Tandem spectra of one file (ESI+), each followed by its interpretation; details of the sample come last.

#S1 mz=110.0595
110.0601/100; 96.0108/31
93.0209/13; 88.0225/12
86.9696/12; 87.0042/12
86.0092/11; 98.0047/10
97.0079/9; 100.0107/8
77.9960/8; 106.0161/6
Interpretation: Tentative composition C6H8NO+. A better scan would help confirm this. RT 425 s.

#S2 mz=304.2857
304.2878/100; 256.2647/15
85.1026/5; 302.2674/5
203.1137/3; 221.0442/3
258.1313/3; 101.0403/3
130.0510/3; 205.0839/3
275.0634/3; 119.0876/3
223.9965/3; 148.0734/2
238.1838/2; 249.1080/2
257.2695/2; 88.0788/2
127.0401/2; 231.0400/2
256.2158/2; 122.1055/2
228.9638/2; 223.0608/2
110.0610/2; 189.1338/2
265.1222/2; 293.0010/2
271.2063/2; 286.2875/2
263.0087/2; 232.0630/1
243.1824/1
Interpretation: Tentative composition C17H38NO3+. RT 427 s.

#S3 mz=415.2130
119.0866/100 (C9H11+); 285.1341/30 (C14H21O6+)
341.1931/23; 415.2154/23 (precursor)
267.1267/15; 120.0895/13
267.1003/11 (C17H15O3+); 323.1951/10
219.1760/9 (C15H23O+); 135.0797/7 (C9H11O+)
396.1552/7; 101.0468/7
107.0470/7; 147.0690/6
107.0863/6 (C8H11+); 121.0619/6
151.0756/6 (C9H11O2+); 281.1597/6
366.6761/6; 203.1452/6
155.0263/6; 379.2342/6
184.9880/5; 397.2506/5
277.1844/5; 359.3018/5
360.1436/5; 141.0943/5
335.2203/5; 396.2993/5
398.2065/5; 398.2504/5
103.0554/4 (C8H7+); 179.1450/4
291.0673/4; 133.0658/4 (C9H9O+)
Interpretation: Likely formula C24H30O6 ([M+H]+, ion C24H31O6+). Confidence 0.79. RT 420 s.

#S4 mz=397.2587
285.1330/100 (C14H21O6+); 341.1993/47 (C18H29O6+)
163.1112/39 (C11H15O+); 267.1227/37 (C14H19O5+)
149.0610/33 (C9H9O2+); 323.1803/23
309.2426/18 (C19H33O3+); 219.1735/17 (C15H23O+)
236.0603/15; 286.1425/14 (C14H22O6+•)
205.1353/14; 341.1586/14
161.0783/13; 269.1768/13 (C15H25O4+)
370.2218/13; 163.0435/12
352.2258/12 (C20H32O5+•); 150.0660/12
355.0673/12; 287.9543/11
339.9449/11; 300.1045/11
303.0480/11; 121.0633/10
173.0106/10; 341.0102/10
350.0999/10; 169.0120/10
277.0935/10; 288.0845/10
184.9911/9; 287.1343/9
293.0181/9; 161.0614/9
285.0905/9; 305.2130/9 (C19H29O3+)
Interpretation: Likely formula C22H36O6 ([M+H]+, ion C22H37O6+). A better scan would help confirm this. Confidence 0.70. RT 422 s.
Possible structures for C22H36O6 [M+H]+ (probability): 0.24 CC(C)(C)c1cc(CCC(=O)OCC(CO)(CO)CO)cc(C(C)(C)C)c1O | 0.76 something else

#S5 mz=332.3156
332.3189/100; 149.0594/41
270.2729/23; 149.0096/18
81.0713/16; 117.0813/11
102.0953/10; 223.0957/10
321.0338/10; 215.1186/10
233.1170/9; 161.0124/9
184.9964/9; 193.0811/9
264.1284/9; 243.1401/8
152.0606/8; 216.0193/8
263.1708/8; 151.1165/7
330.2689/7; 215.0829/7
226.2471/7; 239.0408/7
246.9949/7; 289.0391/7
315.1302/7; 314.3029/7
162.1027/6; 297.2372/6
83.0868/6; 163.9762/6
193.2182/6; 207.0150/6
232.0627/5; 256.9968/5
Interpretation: Tentative composition C19H42NO3+. A better scan would help confirm this. RT 426 s.

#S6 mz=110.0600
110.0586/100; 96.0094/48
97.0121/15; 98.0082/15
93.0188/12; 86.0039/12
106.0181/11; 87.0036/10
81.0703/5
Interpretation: No confident match or formula. RT 422 s.

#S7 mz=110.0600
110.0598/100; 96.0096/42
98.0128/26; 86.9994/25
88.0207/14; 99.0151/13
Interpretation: Tentative composition C6H8NO+. Some main peaks are unassigned, so the spectrum may be mixed. RT 428 s.

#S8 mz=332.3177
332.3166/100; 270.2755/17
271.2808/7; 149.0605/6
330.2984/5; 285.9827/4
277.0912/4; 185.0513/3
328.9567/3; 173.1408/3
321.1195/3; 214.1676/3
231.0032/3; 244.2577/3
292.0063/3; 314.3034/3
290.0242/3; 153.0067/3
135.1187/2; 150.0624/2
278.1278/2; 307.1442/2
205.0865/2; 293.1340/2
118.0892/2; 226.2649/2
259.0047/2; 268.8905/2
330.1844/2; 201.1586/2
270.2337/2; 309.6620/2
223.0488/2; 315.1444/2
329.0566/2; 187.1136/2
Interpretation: Tentative composition C19H42NO3+. A better scan would help confirm this. RT 425 s.

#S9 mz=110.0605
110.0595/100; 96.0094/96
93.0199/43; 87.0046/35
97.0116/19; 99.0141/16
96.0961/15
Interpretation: Tentative composition C6H8NO+. Some main peaks are unassigned, so the spectrum may be mixed. RT 423 s.

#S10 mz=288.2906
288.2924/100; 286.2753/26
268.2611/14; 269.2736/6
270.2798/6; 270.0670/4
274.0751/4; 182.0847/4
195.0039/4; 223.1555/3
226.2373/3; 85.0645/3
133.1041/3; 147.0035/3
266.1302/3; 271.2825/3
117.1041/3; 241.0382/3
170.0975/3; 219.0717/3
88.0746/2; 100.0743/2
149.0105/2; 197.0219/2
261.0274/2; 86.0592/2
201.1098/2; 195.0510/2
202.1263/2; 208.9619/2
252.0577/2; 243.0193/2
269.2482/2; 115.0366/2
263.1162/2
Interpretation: Tentative composition C17H38NO2+. RT 430 s.

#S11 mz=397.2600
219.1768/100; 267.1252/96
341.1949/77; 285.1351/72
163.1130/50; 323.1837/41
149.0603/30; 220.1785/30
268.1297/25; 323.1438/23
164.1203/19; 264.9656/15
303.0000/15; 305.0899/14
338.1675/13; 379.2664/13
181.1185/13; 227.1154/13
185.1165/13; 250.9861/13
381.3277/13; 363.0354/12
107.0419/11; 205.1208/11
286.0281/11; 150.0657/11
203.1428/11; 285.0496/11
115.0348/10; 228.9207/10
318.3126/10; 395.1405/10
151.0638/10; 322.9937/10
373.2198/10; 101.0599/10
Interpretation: Likely formula C22H36O6 ([M+H]+, ion C22H37O6+). RT 421 s.

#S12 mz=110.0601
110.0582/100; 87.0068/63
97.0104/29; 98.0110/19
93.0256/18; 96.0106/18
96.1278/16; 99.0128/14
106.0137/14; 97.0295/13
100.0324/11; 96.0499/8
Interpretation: Unknown. RT 420 s.

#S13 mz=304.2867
304.2849/100 (precursor); 256.2638/23 (C16H34NO+)
257.2737/5; 122.0817/4 (C4H12NO3+)
205.0522/3; 109.0993/3
145.1074/3; 147.0357/3
88.0762/2 (C4H10NO+); 212.9984/2
265.0203/2; 96.0875/2
247.0502/2; 115.0329/2
223.0613/2; 257.1046/2
147.1190/2; 258.1516/2
191.0302/2; 229.1273/2
252.1352/2; 265.9516/2
258.2744/2; 302.1349/2
239.1158/2; 231.9671/2
221.0052/2; 242.2488/2 (C15H32NO+)
139.0781/1; 91.0505/1
180.8797/1; 150.9823/1
219.1429/1; 275.0481/1
118.0823/1; 131.0464/1
Interpretation: Tentative composition C17H38NO3+. A better scan would help confirm this. Confidence 0.79. RT 426 s.

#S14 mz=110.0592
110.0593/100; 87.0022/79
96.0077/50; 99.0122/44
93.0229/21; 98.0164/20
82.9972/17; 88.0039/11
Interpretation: Tentative composition C6H8NO+. Some main peaks are unassigned, so the spectrum may be mixed. RT 426 s.

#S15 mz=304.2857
304.2858/100 (precursor); 256.2654/21 (C16H34NO+)
257.2691/5; 137.1264/2
118.0905/2; 226.1446/2
255.1359/2; 122.0816/2 (C4H12NO3+)
302.2724/2; 201.1670/2
257.0382/2; 121.1052/1
174.1163/1; 201.1068/1
230.9939/1; 247.0073/1
88.0743/1; 99.0423/1
234.0145/1; 175.1092/1
221.0314/1; 277.0591/1
244.9226/1; 131.0077/1
247.0428/1; 86.0599/1 (C4H8NO+)
132.0858/1; 189.1459/1
243.0202/1; 275.0208/1
291.0355/1; 133.0868/1
257.0110/1; 259.0603/1
265.1302/1; 267.0793/1
Interpretation: Tentative composition C17H38NO3+. Confidence 0.83. RT 425 s.

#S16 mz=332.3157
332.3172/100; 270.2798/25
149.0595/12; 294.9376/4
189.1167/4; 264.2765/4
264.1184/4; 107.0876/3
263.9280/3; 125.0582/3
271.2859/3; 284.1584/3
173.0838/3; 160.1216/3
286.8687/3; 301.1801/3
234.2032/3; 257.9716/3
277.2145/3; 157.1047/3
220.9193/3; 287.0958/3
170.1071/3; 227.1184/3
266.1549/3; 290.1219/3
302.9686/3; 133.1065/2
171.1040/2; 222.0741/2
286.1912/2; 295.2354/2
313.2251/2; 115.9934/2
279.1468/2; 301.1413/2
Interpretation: Tentative composition C19H42NO3+. A better scan would help confirm this. RT 423 s.

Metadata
Organism or sample type: Mus musculus
Acquired on: maXis
Sample metadata: treatment: saline, Streptococcus; material: liver
Dataset: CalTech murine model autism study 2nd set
